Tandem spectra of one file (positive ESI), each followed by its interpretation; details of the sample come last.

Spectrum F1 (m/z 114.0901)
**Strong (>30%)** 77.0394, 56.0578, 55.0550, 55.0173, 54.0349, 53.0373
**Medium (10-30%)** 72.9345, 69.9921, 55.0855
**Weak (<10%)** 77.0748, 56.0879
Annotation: Ion formula C6H12NO+; adduct and structure open. This scan alone may not settle the call. Retention 351 s.

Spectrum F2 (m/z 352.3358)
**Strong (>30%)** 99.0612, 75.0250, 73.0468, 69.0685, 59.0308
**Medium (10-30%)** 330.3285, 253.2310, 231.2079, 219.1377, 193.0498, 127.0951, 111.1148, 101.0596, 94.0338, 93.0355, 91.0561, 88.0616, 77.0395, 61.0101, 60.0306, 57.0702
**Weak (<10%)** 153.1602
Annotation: Fragments with one fitting formula: 111.1148 C8H15+, 101.0596 C5H9O2+, 69.0685 C5H9+, 57.0702 C4H9+. Retention 352 s.

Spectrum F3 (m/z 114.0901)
**Strong (>30%)** 114.0897 [C6H12NO+ (precursor)], 69.0696 [C5H9+ (loss of CH3NO)], 55.0540 [C4H7+ (loss of C2H5NO)]
**Medium (10-30%)** 96.0813, 80.0573, 79.0532 [C6H7+ (loss of H2O + NH3)], 55.0174 [C3H3O+ (loss of C3H9N)], 53.0396
**Weak (<10%)** 97.0621, 86.0945, 85.0836, 81.0552, 77.0404, 70.0711, 67.0534 [C5H7+ (loss of CH5NO)], 55.0853, 54.0321
Annotation: Ion formula C6H12NO+; adduct and structure open. This scan alone may not settle the call. Retention 354 s.

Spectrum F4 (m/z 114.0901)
**Strong (>30%)** 77.0381, 73.0525, 69.0679, 67.0553, 55.0532 [C4H7+ (loss of C2H5NO)], 55.0176 [C3H3O+ (loss of C3H9N)], 53.0368
**Medium (10-30%)** 51.0222 [C4H3+ (loss of C2H9NO)]
**Weak (<10%)** 55.0861
Annotation: C6H12NO+; most likely C6H11NO as [M+H]+. No structure assigned. This scan alone may not settle the call. Retention 354 s.
Structure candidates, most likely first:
- Norleucine, CCCCC(N)C(=O)O as [M+H-H2O]+: 0.10
- Caprolactam, OC1=NCCCCC1 as [M+H]+: 0.03
- none of these: 0.87

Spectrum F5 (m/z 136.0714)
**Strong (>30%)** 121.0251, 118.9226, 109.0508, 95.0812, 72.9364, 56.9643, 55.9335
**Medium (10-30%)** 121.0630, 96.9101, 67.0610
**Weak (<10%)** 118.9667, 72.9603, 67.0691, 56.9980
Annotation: Tentative composition C6H11NNaO+. Another ion of the same compound would help confirm this. Some main peaks are unassigned, so the spectrum may be mixed. Retention 355 s.

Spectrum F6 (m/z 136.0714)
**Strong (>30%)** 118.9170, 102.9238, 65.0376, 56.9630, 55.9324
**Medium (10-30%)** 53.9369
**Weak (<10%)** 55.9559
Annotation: Tentative composition C6H11NNaO+. Another ion of the same compound would help confirm this. Some main peaks are unassigned, so the spectrum may be mixed. Retention 355 s.

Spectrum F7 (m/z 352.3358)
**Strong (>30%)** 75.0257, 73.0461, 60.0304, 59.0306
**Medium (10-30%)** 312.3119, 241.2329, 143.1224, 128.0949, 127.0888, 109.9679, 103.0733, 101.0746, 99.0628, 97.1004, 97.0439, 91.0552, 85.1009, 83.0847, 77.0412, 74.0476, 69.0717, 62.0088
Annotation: Fragments with one fitting formula: 97.1004 C7H13+, 85.1009 C6H13+, 83.0847 C6H11+. Retention 355 s.

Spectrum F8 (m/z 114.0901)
**Strong (>30%)** 77.0373, 55.0540 [C4H7+ (loss of C2H5NO)], 54.0319
**Medium (10-30%)** 84.0427 [C4H6NO+ (loss of C2H6)], 69.9332
**Weak (<10%)** 55.0852, 55.0756
Annotation: C6H12NO+; most likely C6H11NO as [M+H]+. No structure assigned. Retention 358 s.

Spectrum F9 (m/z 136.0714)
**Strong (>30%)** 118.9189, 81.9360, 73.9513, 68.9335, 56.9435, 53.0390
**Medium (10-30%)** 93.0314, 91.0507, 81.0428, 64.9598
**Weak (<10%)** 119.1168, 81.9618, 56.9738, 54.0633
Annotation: Tentative composition C6H11NNaO+. Another ion of the same compound would help confirm this. Some main peaks are unassigned, so the spectrum may be mixed. Retention 358 s.

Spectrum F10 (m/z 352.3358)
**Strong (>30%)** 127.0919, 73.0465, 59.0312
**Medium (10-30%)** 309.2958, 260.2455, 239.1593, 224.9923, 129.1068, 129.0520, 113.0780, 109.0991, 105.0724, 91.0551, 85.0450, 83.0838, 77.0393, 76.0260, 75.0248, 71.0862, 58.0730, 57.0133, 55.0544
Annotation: Fragments with one fitting formula: 83.0838 C6H11+, 55.0544 C4H7+. Retention 359 s.

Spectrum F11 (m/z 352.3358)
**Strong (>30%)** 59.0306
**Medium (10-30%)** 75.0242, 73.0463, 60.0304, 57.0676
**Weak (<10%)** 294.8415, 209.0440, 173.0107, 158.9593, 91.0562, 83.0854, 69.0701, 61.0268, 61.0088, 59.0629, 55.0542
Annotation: Fragments with one fitting formula: 83.0854 C6H11+, 69.0701 C5H9+, 61.0268 C2H5O2+, 55.0542 C4H7+. Retention 359 s.

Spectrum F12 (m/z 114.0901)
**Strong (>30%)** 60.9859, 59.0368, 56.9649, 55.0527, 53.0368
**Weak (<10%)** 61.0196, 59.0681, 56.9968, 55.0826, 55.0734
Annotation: Ion formula C6H12NO+; adduct and structure open. This scan alone may not settle the call. Some main peaks are unassigned, so the spectrum may be mixed. Retention 365 s.

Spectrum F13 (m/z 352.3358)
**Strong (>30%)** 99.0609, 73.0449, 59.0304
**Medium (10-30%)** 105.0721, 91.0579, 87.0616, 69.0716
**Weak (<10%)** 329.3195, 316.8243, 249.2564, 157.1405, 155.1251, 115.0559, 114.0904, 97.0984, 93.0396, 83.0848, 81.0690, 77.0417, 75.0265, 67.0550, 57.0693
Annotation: Fragments with one fitting formula: 83.0848 C6H11+, 81.0690 C6H9+, 57.0693 C4H9+. Retention 365 s.

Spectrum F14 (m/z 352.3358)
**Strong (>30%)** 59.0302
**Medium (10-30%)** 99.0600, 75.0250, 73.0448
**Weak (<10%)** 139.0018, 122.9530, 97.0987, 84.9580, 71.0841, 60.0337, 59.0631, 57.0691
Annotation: Fragments with one fitting formula: 71.0841 C5H11+, 57.0691 C4H9+. Retention 366 s.

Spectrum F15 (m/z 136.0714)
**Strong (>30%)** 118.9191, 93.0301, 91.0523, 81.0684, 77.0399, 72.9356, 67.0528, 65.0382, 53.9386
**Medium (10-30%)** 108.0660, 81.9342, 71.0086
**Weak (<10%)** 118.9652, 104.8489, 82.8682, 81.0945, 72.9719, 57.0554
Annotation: Tentative composition C6H11NNaO+. Another ion of the same compound would help confirm this. Some main peaks are unassigned, so the spectrum may be mixed. Retention 367 s.

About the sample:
MS platform: 6520 Quadrupole Time-of-Flight LC/MS
Run type: blank
Dataset: Exometabolome of Brachypodium and rhizosphere Pseudomonas fluorescens with and without Fe
